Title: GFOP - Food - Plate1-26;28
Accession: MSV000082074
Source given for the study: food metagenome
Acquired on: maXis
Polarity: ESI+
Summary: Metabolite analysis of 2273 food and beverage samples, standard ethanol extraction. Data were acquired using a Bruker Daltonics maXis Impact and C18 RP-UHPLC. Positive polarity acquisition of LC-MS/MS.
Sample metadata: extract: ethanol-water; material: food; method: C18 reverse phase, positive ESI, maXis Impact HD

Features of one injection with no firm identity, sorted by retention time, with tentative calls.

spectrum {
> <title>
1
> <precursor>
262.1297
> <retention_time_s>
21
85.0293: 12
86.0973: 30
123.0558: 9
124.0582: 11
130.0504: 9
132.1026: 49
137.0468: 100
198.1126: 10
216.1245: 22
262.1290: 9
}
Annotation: The ion is C11H20NO6+. Class: Carboxylic acids and derivatives. This scan alone may not settle the call. Estimated probability 0.96.
Fragment ions: m/z 216.1245 C10H18NO4+ (CH2O2 lost); m/z 198.1126 C10H16NO3+ (CH2O2 + H2O lost); m/z 132.1026 C6H14NO2+; m/z 130.0504 C5H8NO3+; m/z 86.0973 C5H12N+; m/z 85.0293 C4H5O2+

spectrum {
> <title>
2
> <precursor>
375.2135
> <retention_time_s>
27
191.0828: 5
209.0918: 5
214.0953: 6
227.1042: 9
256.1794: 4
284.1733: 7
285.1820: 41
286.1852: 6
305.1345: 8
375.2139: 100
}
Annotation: Candidate ion formulas, none certain: C17H31N2O7+ (83% of fragment height). If right, neutral C17H30N2O7, [M+H]+. If C17H31N2O7+: fragment formulas: 305.1345 C12H21N2O7+, 285.1820 C14H25N2O4+, 284.1733 C11H26NO7+, 227.1042 C10H15N2O4+, 191.0828 C10H11N2O2+.

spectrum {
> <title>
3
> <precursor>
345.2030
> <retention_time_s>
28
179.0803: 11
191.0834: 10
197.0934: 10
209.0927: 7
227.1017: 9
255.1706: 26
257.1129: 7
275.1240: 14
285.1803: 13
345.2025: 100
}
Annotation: No annotation.

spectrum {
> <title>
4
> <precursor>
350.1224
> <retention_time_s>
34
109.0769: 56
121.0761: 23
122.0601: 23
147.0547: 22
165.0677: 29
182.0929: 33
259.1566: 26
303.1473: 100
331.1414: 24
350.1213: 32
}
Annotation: The ion is C15H21NNaO7+. This scan alone may not settle the call. Some main peaks are unassigned, so the spectrum may be mixed.

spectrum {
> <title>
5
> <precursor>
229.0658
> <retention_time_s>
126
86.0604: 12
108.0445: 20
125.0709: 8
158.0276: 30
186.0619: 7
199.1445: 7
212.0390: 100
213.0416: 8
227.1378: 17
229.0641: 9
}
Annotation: Likely formula C9H12N2O3S ([M+H]+, ion C9H13N2O3S+). Estimated probability 0.90.
Fragment ions: m/z 229.0641 C9H13N2O3S+ (precursor); m/z 212.0390 C9H10NO3S+ (NH3 lost); m/z 158.0276 C6H8NO2S+ (C3H5NO lost); m/z 125.0709 C6H9N2O+; m/z 108.0445 C6H6NO+; m/z 86.0604 C4H8NO+

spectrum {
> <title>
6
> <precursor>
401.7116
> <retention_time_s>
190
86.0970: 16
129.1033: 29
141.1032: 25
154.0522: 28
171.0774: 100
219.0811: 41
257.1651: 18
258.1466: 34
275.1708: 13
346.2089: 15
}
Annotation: Small ions: 129.1033 C6H13N2O+, 86.0970 C5H12N+.

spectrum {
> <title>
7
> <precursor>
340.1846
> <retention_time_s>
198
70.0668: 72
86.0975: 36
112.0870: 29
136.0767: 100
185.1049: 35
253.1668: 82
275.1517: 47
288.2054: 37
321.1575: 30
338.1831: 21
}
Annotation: Small ions: 112.0870 C5H10N3+, 86.0975 C5H12N+.

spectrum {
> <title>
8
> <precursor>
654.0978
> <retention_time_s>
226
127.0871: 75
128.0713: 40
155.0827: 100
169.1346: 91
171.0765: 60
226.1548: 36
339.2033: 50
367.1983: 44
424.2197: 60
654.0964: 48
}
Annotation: Unassigned.

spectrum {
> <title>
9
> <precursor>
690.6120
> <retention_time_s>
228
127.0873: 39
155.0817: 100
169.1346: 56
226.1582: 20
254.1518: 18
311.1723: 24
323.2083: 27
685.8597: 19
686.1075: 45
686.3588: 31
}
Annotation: No confident match or formula.

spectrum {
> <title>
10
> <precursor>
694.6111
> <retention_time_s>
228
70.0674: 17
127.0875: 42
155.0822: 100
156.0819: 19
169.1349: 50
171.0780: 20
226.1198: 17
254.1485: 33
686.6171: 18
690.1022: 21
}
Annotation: Small ions: 169.1349 C9H17N2O+, 156.0819 C11H10N+.

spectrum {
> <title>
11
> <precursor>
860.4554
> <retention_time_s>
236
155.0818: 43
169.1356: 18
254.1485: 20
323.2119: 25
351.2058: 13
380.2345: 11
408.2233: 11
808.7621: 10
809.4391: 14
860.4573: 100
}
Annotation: Small ions: 169.1356 C9H17N2O+.

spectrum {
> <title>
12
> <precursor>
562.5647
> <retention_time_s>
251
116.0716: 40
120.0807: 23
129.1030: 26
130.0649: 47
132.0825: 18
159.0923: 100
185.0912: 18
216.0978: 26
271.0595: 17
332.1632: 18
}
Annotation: Small ions: 159.0923 C10H11N2+, 132.0825 C9H10N+, 120.0807 C8H10N+, 116.0716 C5H10NO2+.

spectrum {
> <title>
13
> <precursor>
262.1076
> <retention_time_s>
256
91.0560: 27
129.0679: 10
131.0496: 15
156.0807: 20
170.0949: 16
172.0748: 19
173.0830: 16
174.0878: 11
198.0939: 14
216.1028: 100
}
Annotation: Likely formula C14H15NO4 ([M+H]+, ion C14H16NO4+). Estimated probability 0.90.
Fragment ions: m/z 216.1028 C13H14NO2+ (CH2O2 lost); m/z 173.0830 C8H13O4+ (C6H3N lost); m/z 156.0807 C11H10N+; m/z 131.0496 C9H7O+

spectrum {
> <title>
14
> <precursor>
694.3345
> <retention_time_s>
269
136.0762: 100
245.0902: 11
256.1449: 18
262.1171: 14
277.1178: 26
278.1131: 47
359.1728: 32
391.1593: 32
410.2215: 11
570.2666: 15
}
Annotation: Unknown.

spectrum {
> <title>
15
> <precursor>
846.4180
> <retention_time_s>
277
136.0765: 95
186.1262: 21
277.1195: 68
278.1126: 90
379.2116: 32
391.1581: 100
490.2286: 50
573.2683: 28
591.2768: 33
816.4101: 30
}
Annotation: Losses from the precursor: CH2O to 816.4101.

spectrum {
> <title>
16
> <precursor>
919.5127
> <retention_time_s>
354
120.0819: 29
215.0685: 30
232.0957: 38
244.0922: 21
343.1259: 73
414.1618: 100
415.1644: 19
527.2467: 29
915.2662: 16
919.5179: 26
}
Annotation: Small ions: 120.0819 C8H10N+.

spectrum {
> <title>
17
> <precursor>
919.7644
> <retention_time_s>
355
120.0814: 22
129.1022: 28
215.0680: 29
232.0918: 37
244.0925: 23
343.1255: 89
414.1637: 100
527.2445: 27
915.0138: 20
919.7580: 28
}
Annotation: Small ions: 120.0814 C8H10N+.

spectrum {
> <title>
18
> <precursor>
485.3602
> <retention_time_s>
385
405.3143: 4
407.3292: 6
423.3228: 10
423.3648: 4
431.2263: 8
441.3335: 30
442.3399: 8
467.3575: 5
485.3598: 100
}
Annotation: Candidate ion formulas, none certain: C26H49N2O6+ (70% of fragment height).

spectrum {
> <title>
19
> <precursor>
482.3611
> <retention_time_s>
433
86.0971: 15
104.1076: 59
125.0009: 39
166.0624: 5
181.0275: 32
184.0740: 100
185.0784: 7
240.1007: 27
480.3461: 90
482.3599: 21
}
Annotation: Probably LPC O-16:0, C24H52NO6P, as [M+H]+. Estimated probability 0.74.
Fragment ions: m/z 482.3599 C24H53NO6P+ (precursor); m/z 240.1007 C8H19NO5P+; m/z 184.0740 C5H15NO4P+; m/z 181.0275 C5H10O5P+; m/z 125.0009 C2H6O4P+; m/z 104.1076 C5H14NO+; m/z 86.0971 C5H12N+

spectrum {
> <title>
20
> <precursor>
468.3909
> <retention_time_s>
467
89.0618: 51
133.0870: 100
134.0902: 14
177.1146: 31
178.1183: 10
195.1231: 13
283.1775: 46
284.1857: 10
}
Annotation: Likely formula C24H50O7 ([M+NH4]+, ion C24H54NO7+). Class: Organooxygen compounds. This scan alone may not settle the call. Estimated probability 0.92.
Fragment ions: m/z 283.1775 C12H27O7+; m/z 195.1231 C8H19O5+
Possible structures for C24H50O7 [M+NH4]+ (probability): Hexaethylene glycol monododecyl ether, CCCCCCCCCCCCOCCOCCOCCOCCOCCOCCO 0.42; not listed 0.58

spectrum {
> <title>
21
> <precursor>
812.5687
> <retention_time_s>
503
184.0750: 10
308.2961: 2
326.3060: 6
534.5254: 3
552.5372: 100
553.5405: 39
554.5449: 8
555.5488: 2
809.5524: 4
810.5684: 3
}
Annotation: Likely formula C41H82NO12P ([M+H]+, ion C41H83NO12P+). Estimated probability 0.85.
Fragment ions: m/z 552.5372 C35H70NO3+; m/z 326.3060 C20H40NO2+; m/z 184.0750 C5H15NO4P+

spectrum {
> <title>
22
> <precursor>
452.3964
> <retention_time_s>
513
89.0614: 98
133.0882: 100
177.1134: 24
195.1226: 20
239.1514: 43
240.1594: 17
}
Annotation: The ion is C24H54NO6+.

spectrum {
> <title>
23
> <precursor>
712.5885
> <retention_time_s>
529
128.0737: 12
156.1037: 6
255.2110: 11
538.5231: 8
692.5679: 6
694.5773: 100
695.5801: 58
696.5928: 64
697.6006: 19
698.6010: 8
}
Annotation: Losses from the precursor: H2O to 694.5773. Small ions: 156.1037 C8H14NO2+.

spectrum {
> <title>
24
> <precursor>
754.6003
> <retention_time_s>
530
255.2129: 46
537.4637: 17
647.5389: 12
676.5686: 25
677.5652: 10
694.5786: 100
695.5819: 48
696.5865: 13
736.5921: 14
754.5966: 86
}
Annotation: Losses from the precursor: H2O to 736.5921, C2H4O2 to 694.5786.

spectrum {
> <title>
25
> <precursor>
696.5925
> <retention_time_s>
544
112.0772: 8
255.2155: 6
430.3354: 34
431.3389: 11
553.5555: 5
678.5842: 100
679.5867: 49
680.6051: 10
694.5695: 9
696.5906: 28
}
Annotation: Reads as inorganic or metal-containing ion. Estimated probability 0.80.

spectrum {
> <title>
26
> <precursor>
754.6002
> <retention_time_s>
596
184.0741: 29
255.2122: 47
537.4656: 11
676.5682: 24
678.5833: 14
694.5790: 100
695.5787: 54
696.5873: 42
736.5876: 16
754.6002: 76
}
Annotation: Losses from the precursor: C2H4O2 to 694.5790.

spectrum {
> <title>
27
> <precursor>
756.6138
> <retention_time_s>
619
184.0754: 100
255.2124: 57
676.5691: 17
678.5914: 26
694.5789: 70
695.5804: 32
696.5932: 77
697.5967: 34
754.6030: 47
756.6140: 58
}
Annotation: Losses from the precursor: C2H4O2 to 696.5932.

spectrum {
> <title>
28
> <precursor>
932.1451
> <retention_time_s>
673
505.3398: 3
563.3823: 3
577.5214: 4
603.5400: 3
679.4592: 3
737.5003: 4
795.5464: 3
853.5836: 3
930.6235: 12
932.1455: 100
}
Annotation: No annotation.

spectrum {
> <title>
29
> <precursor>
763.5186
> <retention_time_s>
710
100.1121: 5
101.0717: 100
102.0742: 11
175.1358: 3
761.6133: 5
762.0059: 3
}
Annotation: Small ions: 101.0717 C4H9N2O+, 100.1121 C6H14N+.

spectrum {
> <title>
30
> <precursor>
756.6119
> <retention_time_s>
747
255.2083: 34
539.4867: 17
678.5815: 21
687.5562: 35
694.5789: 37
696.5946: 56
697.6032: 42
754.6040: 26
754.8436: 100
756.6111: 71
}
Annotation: Losses from the precursor: C2H4O2 to 696.5946.

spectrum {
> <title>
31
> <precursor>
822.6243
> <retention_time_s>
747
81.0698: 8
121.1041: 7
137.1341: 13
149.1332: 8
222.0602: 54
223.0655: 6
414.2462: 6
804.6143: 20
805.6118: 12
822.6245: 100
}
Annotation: Losses from the precursor: H2O to 804.6143. Small ions: 149.1332 C11H17+, 137.1341 C10H17+, 81.0698 C6H9+.
